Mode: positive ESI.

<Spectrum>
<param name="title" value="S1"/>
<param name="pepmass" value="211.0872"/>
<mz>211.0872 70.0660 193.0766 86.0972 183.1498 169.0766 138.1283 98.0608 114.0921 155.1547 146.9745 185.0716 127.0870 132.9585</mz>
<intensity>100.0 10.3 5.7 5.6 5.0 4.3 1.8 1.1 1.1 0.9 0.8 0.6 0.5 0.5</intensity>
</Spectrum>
C13H11N2O+; most likely C13H10N2O as [M+H]+. No structure assigned. It comes off at 12.2 min.

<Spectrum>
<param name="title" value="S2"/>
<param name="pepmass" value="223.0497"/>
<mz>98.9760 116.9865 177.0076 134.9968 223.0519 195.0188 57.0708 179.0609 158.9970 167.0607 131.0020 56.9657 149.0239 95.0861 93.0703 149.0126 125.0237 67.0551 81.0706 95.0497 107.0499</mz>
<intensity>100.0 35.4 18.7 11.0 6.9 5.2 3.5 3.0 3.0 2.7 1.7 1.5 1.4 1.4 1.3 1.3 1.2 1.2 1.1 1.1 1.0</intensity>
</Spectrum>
Likely calcium adduct ion: CaC6H15O6+. It comes off at 12.3 min.

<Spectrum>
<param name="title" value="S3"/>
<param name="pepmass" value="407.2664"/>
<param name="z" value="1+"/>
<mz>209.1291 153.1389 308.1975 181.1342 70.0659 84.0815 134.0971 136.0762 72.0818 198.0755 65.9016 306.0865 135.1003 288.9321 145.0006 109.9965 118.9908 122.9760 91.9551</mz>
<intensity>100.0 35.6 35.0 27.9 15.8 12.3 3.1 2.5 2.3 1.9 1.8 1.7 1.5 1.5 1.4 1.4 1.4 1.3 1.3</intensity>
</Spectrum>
C21H35N4O4+; most likely C21H34N4O4 as [M+H]+. No structure assigned. Likely class: Carboxylic acids and derivatives. It comes off at 12.2 min.
Peaks:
- 70.0659 C4H8N+
- 84.0815 C5H10N+
- 153.1389 C9H17N2+
- 181.1342 C10H17N2O+
- 209.1291 C11H17N2O2+
- 308.1975 C16H26N3O3+ loss of C5H9NO

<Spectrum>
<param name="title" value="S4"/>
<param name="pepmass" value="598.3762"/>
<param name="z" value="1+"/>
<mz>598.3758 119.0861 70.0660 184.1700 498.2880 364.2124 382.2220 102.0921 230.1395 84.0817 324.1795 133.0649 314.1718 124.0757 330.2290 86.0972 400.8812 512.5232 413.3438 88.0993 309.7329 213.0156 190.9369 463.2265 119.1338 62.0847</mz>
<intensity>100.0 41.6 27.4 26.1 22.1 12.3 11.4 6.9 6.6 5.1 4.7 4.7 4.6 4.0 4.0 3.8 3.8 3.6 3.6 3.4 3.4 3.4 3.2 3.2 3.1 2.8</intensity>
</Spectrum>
Low-mass fragments fit 133.0649 C9H9O+, 124.0757 C7H10NO+, 119.0861 C9H11+, 102.0921 C5H12NO+, 86.0972 C5H12N+. No confident formula. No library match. It comes off at 12.3 min.

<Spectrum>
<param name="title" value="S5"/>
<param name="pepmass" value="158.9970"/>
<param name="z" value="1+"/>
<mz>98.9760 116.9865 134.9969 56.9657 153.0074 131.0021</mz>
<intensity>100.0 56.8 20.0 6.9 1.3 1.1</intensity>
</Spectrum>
Likely inorganic or metal-containing ion. It comes off at 12.2 min.

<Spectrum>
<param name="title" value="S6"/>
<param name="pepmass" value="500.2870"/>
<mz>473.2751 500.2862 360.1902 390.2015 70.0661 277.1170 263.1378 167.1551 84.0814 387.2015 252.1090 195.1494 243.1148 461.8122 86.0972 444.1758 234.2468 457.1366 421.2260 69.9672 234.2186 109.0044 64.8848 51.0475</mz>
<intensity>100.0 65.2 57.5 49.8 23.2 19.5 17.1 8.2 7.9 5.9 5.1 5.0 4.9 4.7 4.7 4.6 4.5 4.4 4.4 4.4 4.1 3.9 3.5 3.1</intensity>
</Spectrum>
Best ion formula, uncertain: C26H38N5O5+. Another ion of the same compound would help confirm this. It comes off at 12.2 min.

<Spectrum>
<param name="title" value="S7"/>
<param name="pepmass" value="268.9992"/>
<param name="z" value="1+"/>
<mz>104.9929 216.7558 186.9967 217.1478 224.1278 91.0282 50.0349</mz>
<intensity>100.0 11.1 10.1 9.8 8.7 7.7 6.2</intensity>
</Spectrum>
Likely salt cluster ion: C6H9O6Na4+. This scan alone may not settle the call. It comes off at 12.3 min.

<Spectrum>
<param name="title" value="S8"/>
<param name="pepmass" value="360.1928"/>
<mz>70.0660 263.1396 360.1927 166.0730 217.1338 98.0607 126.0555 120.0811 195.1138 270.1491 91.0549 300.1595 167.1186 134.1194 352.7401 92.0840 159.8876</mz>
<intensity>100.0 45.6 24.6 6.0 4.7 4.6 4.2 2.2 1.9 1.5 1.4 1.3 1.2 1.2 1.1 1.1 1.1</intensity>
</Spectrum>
Tentatively Pro-Pro-Phe, O=C(O)C(Cc1ccccc1)NC(=O)C1CCCN1C(=O)C1CCCN1 or a related isomer (C19H25N3O4, [M+H]+). Likely class: Polypeptides. It comes off at 12.3 min.
Structure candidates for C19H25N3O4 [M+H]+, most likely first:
- 42% Pro-Pro-Phe, O=C(O)C(Cc1ccccc1)NC(=O)C1CCCN1C(=O)C1CCCN1
- 58% none of these
Peaks:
- 70.0660 C4H8N+
- 98.0607 C5H8NO+
- 126.0555 C6H8NO2+
- 217.1338 C13H17N2O+
- 263.1396 C14H19N2O3+ loss of C5H7NO
- 360.1927 C19H26N3O4+ precursor

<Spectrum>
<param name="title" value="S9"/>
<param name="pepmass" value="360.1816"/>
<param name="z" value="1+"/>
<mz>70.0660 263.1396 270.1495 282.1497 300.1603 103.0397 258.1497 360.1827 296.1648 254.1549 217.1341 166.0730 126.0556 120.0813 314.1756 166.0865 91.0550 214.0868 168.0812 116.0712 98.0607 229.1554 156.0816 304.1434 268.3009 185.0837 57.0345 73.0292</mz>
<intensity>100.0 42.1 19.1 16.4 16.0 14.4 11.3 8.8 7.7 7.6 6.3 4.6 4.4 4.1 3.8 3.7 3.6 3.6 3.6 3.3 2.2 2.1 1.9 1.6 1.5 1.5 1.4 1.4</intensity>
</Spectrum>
Best ion formula, uncertain: C20H26NO5+. It comes off at 12.2 min.
Peaks:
- 70.0660 C4H8N+
- 103.0397 C4H7O3+
- 120.0813 C8H10N+
- 126.0556 C6H8NO2+
- 254.1549 C17H20NO+
- 258.1497 C16H20NO2+
- 270.1495 C17H20NO2+ loss of C3H6O3
- 282.1497 C18H20NO2+ loss of C2H6O3
- 296.1648 C19H22NO2+ loss of CH2O2 + H2O
- 300.1603 C18H22NO3+ loss of C2H4O2
- 360.1827 C20H26NO5+ precursor

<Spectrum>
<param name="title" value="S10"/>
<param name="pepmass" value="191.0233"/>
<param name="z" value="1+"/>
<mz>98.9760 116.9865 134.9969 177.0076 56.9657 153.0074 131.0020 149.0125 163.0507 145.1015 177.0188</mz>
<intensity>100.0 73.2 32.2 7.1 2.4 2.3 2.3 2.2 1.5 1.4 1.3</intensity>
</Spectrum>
Likely calcium adduct ion: CaC5H11O5+. It comes off at 12.3 min.

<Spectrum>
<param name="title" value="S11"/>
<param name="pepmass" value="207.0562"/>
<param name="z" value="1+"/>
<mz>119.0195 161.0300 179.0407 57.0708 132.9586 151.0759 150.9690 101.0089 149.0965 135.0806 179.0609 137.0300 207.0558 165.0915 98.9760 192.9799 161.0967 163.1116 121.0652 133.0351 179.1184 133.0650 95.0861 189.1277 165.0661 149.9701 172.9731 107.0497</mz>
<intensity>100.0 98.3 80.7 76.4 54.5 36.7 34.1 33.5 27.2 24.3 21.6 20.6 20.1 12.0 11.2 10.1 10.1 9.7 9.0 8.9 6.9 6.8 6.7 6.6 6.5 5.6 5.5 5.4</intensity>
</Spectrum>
Best ion formula, uncertain: C13H7N2O+. This scan alone may not settle the call. Some main peaks are unassigned, so the spectrum may be mixed. It comes off at 12.2 min.

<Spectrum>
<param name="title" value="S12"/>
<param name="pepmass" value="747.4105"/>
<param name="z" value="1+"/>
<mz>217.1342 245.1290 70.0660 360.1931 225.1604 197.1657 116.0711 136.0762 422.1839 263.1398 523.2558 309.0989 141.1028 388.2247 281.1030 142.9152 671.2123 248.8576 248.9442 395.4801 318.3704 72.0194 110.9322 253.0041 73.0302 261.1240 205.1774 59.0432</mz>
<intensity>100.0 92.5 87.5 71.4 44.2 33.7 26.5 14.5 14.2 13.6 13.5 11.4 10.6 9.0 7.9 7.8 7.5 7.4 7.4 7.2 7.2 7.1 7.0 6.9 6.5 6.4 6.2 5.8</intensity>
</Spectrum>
Low-mass fragments fit 141.1028 C7H13N2O+, 136.0762 C8H10NO+, 116.0711 C5H10NO2+. No confident formula. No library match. It comes off at 12.3 min.

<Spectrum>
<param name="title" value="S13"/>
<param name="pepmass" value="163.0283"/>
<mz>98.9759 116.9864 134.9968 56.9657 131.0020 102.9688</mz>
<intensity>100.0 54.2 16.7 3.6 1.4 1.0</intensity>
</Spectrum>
Likely inorganic or metal-containing ion. It comes off at 12.2 min.

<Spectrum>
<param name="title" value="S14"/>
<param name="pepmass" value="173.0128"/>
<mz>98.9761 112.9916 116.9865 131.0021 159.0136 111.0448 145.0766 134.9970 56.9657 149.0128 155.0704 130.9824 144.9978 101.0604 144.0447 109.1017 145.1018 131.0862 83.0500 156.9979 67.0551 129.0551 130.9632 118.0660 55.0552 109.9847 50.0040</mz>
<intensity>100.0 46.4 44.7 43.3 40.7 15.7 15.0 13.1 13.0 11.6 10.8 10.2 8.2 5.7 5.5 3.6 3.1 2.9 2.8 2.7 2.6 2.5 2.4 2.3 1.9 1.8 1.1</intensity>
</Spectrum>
Likely calcium adduct ion: CaC5H9O4+. It comes off at 12.3 min.

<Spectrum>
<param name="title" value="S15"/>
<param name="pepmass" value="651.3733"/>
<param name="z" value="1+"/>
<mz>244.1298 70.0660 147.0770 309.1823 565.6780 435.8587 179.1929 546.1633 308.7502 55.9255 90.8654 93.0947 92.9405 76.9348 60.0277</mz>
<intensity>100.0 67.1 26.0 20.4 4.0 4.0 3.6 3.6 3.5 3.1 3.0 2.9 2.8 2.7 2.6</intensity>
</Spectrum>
C31H51N6O9+; most likely C31H50N6O9 as [M+H]+. No structure assigned. It comes off at 12.1 min.
Peaks:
- 70.0660 C4H8N+
- 147.0770 C5H11N2O3+
- 244.1298 C10H18N3O4+
- 309.1823 C16H25N2O4+

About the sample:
Organism or sample type: Pseudomonas plecoglossicida
MS platform: Q Exactive
Preparation in this study: Strains cultured, extracted and analyzed by LC-MS/MS on a Q Exactive.
Strain: YNA158
Dataset: Tiny Earth JGI strains Batch 1
MassIVE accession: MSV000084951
